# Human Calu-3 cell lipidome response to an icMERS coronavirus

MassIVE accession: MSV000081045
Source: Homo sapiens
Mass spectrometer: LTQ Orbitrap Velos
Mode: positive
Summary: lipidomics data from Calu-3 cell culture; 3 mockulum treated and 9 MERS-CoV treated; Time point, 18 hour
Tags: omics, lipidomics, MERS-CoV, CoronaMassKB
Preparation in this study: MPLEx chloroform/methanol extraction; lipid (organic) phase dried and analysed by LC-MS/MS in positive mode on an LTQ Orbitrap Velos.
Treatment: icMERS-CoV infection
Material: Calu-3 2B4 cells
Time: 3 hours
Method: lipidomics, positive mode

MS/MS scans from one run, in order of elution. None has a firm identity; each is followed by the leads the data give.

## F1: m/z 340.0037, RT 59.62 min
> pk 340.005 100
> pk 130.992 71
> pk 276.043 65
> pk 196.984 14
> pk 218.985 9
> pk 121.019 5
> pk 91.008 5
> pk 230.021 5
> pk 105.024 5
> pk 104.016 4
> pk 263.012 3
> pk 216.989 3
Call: Formula candidates: C12H10N3O5S2+ 0.09.

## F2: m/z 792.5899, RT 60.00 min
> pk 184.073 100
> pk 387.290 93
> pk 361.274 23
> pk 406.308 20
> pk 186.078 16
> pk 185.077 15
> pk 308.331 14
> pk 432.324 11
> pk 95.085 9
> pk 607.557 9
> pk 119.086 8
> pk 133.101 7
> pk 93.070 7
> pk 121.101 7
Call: Ion formula probably C46H83NO7P+.
Peak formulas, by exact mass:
- 93.070 = C7H9+
- 95.085 = C7H11+
- 119.086 = C9H11+
- 121.101 = C9H13+
- 133.101 = C10H13+
- 184.073 = C5H15NO4P+
- 308.331 = C21H42N+
- 361.274 = C23H37O3+
- 387.290 = C25H39O3+
- 406.308 = C21H45NO4P+
- 432.324 = C23H47NO4P+

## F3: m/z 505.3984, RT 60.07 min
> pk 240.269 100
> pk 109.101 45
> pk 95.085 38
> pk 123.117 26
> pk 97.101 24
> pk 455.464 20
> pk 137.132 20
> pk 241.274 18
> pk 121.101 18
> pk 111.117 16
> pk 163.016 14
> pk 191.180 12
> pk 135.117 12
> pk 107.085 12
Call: Ion formula probably C30H53N2O4+. This scan alone may not settle the call.
Peak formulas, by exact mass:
- 95.085 = C7H11+
- 97.101 = C7H13+
- 107.085 = C8H11+
- 109.101 = C8H13+
- 111.117 = C8H15+
- 121.101 = C9H13+
- 123.117 = C9H15+
- 135.117 = C10H15+
- 137.132 = C10H17+
- 191.180 = C14H23+
- 240.269 = C16H34N+

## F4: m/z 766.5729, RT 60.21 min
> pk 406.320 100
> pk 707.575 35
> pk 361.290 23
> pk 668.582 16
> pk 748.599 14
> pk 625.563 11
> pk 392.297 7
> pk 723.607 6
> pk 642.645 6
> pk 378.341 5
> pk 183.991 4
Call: Ion formula probably C44H81NO7P+. This scan alone may not settle the call.
Peak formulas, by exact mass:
- 361.290 = C27H37+
- 707.575 = C43H80O5P+

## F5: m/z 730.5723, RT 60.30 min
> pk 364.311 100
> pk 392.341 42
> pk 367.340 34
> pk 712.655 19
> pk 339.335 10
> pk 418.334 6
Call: The ion is C41H81NO7P+. This scan alone may not settle the call.

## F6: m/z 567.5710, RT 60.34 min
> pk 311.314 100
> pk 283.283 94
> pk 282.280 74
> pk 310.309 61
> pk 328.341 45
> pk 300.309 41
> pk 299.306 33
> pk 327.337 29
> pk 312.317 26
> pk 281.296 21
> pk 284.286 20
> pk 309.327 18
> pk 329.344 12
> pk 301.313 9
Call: The ion is C36H73N2O2+. The selected precursor is its M+2 isotope peak.

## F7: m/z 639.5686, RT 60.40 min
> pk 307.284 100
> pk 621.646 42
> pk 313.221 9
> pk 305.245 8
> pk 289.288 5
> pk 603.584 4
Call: Ion formula probably C43H75O3+. This scan alone may not settle the call. Much of the strong signal is not assigned to this ion.

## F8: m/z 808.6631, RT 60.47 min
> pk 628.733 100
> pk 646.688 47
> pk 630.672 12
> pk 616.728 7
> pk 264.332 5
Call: The ion is C48H90NO8+. This scan alone may not settle the call. Much of the strong signal is not assigned to this ion.

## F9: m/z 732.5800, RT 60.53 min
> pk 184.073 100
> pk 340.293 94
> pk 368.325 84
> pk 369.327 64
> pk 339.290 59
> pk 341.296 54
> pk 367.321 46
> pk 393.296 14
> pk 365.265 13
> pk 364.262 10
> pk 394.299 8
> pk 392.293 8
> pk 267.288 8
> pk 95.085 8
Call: Low-mass fragments fit 95.085 C7H11+.

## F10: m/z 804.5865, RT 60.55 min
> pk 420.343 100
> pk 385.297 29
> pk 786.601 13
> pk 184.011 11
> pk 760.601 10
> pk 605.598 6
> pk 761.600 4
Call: The ion is C47H83NO7P+. This scan alone may not settle the call.

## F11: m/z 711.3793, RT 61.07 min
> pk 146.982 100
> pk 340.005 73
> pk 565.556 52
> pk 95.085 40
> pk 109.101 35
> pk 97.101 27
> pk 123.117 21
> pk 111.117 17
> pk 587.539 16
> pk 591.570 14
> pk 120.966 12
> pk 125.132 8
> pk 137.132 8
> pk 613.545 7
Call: Low-mass fragments fit 137.132 C10H17+, 125.132 C9H17+, 123.117 C9H15+, 111.117 C8H15+, 109.101 C8H13+, 97.101 C7H13+, 95.085 C7H11+.

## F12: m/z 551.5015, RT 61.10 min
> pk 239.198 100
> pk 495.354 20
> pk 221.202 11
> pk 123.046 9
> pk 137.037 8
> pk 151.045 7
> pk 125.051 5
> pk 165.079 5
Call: Ion formula probably C35H67O4+. This scan alone may not settle the call.

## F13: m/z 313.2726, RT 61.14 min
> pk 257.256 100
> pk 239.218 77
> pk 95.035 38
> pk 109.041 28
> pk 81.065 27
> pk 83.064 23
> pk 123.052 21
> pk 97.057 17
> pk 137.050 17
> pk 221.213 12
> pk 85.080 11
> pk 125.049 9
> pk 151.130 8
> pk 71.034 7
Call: Ion formula probably C19H37O3+. This scan alone may not settle the call. Much of the strong signal is not assigned to this ion.

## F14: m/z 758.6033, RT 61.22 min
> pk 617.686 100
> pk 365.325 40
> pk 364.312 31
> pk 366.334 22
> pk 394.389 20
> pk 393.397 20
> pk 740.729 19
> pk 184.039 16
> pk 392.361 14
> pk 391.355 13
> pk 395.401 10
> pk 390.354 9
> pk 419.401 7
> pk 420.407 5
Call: Ion formula probably C43H85NO7P+. This scan alone may not settle the call. Much of the strong signal is not assigned to this ion.

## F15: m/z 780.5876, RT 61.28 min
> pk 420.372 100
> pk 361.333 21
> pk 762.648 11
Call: Ion formula probably C45H83NO7P+.
Peak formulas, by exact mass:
- 361.333 = C21H45O4+
